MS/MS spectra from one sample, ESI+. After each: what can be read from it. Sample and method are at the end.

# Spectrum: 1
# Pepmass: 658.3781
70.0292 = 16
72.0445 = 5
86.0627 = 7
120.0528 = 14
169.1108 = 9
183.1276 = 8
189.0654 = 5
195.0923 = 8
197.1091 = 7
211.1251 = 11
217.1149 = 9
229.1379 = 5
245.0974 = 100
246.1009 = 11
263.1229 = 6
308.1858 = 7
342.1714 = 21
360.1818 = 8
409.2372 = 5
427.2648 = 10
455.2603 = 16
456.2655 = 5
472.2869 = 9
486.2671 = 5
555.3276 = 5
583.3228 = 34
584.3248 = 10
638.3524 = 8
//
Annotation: Fragments with one fitting formula: 72.0445 C3H6NO+, 70.0292 C3H4NO+. Elutes at 3.7 min.

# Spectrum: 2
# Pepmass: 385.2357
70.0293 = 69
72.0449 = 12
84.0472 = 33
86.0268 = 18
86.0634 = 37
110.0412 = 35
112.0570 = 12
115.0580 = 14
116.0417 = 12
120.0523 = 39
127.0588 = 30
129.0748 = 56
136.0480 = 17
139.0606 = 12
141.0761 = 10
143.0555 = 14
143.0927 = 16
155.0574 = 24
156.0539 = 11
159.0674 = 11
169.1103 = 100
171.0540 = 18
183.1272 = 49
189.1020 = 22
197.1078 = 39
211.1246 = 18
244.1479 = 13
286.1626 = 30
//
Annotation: Fragments with one fitting formula: 143.0927 C5H11N4O+, 72.0449 C3H6NO+. Elutes at 2.2 min.

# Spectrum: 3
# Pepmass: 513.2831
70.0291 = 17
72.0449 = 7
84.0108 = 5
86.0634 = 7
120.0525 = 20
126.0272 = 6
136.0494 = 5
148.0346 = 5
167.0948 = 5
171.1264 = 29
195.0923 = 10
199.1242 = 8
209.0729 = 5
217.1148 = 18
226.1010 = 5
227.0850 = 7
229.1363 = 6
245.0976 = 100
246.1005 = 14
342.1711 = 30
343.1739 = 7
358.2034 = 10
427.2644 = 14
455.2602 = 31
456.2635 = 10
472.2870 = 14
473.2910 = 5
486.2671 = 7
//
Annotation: Fragments with one fitting formula: 72.0449 C3H6NO+, 70.0291 C3H4NO+. Elutes at 3.2 min.

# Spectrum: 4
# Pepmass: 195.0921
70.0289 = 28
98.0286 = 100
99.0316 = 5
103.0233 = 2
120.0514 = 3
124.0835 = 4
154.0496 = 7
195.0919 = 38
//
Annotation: No confident match or formula. Elutes at 0.9 min.

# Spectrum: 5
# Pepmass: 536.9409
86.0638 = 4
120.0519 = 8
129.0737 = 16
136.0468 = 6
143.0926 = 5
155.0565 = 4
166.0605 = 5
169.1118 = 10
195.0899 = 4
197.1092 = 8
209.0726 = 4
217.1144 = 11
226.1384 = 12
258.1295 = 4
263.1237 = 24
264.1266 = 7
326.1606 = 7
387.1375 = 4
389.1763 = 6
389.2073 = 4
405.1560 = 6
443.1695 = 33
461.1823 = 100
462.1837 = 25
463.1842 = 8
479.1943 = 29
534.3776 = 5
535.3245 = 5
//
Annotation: Fragments with one fitting formula: 166.0605 C7H8N3O2+, 143.0926 C5H11N4O+. Elutes at 4.8 min.

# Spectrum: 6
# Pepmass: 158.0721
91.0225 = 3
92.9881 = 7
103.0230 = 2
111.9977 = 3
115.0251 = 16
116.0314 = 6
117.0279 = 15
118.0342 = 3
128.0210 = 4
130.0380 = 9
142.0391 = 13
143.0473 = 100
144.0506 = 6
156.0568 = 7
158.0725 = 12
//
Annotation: Formula candidates: C9H8N3+ 0.27. Elutes at 1.6 min.

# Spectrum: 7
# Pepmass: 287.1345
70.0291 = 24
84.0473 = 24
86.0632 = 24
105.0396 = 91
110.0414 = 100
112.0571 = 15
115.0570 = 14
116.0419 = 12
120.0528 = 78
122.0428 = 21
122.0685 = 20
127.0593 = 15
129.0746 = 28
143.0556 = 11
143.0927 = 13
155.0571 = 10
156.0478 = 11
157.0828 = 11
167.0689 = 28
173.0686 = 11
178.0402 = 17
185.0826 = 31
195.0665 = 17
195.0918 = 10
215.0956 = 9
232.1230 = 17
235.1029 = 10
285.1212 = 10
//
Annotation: Fragments with one fitting formula: 143.0927 C5H11N4O+, 70.0291 C3H4NO+. Elutes at 0.5 min.

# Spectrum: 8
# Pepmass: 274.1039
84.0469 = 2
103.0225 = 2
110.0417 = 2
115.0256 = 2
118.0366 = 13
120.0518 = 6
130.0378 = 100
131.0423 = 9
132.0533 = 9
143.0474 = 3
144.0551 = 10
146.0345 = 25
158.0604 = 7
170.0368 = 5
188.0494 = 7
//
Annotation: Fragments with one fitting formula: 144.0551 C8H6N3+. Formula candidates: C10H16N3O6+ 0.31. Elutes at 1.7 min.

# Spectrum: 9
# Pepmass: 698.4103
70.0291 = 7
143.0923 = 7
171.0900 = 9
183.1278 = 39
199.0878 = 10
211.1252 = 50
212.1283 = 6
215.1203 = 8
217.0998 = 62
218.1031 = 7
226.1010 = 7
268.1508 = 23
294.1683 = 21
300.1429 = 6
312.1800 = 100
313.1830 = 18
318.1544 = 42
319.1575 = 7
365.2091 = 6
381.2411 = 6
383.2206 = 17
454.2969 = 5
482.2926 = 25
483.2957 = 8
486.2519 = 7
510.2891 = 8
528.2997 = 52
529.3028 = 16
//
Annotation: Fragments with one fitting formula: 143.0923 C5H11N4O+, 70.0291 C3H4NO+. Elutes at 2.6 min.

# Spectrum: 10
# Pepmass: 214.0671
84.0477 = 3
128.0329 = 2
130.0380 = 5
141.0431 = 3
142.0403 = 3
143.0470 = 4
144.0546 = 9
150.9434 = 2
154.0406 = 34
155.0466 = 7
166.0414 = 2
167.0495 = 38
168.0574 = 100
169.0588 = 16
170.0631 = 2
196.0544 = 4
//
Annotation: Reads as calcium adduct ion (CaC12H14O+). Confidence 0.53. Elutes at 1.7 min.

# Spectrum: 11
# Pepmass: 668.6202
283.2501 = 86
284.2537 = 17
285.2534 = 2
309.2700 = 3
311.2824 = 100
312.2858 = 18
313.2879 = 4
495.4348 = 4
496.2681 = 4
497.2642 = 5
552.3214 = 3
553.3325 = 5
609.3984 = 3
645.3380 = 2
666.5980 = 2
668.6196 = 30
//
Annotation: Formula candidates: C41H82NO5+ 0.42. Elutes at 7.4 min.

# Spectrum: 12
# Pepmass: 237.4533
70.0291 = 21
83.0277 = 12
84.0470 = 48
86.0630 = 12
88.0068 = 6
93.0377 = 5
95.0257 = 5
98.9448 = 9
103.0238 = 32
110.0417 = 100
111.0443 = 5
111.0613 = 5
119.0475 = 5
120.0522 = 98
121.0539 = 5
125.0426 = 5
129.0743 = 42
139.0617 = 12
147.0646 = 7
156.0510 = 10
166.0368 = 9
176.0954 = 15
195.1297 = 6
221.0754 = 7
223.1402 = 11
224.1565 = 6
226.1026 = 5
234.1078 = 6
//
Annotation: No confident match or formula. Elutes at 2.5 min.

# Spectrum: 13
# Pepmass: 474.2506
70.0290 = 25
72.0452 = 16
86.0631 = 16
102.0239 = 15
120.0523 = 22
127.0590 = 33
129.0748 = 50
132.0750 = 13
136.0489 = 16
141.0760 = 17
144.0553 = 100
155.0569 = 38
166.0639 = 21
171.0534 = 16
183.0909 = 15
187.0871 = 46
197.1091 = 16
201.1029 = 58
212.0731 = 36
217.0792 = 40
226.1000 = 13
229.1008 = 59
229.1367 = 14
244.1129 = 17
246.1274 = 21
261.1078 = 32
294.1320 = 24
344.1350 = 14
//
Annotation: Fragments with one fitting formula: 144.0553 C8H6N3+, 70.0290 C3H4NO+. Elutes at 1.5 min.

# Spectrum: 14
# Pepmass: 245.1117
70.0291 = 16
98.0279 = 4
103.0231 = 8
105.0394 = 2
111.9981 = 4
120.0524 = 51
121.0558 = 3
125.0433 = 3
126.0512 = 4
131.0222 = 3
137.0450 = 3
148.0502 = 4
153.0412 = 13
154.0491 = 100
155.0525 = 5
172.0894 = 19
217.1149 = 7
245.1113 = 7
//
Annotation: Precursor loses C3H9NO2 to 154.0491. Fragments with one fitting formula: 70.0291 C3H4NO+. Elutes at 2.8 min.

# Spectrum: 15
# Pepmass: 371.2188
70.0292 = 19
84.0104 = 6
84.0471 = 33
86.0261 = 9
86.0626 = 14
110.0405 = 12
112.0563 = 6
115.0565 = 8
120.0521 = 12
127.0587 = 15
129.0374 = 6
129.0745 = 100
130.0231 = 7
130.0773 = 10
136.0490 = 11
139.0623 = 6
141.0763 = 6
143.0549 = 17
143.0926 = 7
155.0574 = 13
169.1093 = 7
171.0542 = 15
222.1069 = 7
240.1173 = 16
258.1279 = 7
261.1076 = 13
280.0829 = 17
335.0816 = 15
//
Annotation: Fragments with one fitting formula: 143.0926 C5H11N4O+, 70.0292 C3H4NO+. Elutes at 1.4 min.

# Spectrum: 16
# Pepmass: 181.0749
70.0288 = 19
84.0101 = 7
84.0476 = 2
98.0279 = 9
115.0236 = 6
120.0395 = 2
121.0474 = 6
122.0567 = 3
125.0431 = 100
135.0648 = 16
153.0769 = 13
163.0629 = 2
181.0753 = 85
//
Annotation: Not annotated. Elutes at 2.3 min.

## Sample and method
Species: Staphylococcus sp.
Acquired on: impact HD
Preparation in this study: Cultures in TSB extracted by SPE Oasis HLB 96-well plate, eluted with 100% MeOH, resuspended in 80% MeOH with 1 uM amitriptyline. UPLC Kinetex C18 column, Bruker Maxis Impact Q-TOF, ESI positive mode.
Medium: TSB
Setting: human skin isolate
Material: culture extract of skin isolate
Extract: SPE HLB, 100% MeOH elution
Dataset: Human Skin Microbiome Isolates
Repository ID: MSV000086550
